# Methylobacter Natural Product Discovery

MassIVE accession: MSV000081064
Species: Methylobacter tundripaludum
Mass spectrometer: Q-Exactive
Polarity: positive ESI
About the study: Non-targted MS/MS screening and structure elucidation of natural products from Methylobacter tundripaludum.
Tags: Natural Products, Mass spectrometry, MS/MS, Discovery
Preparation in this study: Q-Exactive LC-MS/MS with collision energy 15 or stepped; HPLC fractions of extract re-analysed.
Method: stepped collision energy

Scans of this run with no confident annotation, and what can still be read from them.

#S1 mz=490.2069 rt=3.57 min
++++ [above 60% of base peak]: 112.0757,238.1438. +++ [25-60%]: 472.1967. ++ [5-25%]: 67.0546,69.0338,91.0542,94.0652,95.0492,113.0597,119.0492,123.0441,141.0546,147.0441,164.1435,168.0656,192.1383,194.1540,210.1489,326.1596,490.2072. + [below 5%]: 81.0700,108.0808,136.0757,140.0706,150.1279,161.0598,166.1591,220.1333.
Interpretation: Tentative composition C25H32NO9+.
Fragment ions: 490.2072 C25H32NO9+ precursor; 472.1967 C25H30NO8+ loss of H2O; 326.1596 C16H24NO6+; 238.1438 C13H20NO3+; 220.1333 C13H18NO2+; 210.1489 C12H20NO2+; 194.1540 C12H20NO+; 192.1383 C12H18NO+; 168.0656 C8H10NO3+; 164.1435 C11H18N+; 147.0441 C9H7O2+; 141.0546 C7H9O3+; 140.0706 C7H10NO2+; 136.0757 C8H10NO+; 123.0441 C7H7O2+; 119.0492 C8H7O+; 113.0597 C6H9O2+; 112.0757 C6H10NO+; 95.0492 C6H7O+; 94.0652 C6H8N+; 91.0542 C7H7+; 69.0338 C4H5O+; 67.0546 C5H7+

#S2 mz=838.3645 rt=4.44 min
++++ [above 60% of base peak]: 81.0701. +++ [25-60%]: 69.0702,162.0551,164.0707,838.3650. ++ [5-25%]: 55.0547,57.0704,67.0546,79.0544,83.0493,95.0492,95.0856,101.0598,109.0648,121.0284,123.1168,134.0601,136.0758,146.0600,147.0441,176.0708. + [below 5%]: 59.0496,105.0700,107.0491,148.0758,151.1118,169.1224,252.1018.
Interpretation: Small ions: 136.0758 C8H10NO+, 123.1168 C9H15+, 109.0648 C7H9O+, 101.0598 C5H9O2+, 95.0856 C7H11+, 95.0492 C6H7O+, 83.0493 C5H7O+, 81.0701 C6H9+, 79.0544 C6H7+, 69.0702 C5H9+, 67.0546 C5H7+, 57.0704 C4H9+, 55.0547 C4H7+.

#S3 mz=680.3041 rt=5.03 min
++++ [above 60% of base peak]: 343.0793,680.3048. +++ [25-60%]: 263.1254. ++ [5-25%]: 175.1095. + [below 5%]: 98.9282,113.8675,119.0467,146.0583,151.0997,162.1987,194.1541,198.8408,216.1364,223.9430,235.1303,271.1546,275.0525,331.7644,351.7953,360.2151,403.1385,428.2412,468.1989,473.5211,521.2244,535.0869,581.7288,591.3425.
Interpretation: Formula candidates: C35H47NNaO11+, score 0.18.

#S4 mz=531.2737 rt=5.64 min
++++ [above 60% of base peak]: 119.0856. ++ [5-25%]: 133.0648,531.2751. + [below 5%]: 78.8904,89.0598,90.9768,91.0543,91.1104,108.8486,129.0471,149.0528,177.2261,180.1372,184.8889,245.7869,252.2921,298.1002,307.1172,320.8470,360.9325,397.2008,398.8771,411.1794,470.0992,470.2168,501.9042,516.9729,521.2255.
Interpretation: Formula candidates: C33H39O6+, score 0.55. Assuming C33H39O6+: peaks explained: 133.0648 C9H9O+, 119.0856 C9H11+, 91.0543 C7H7+.
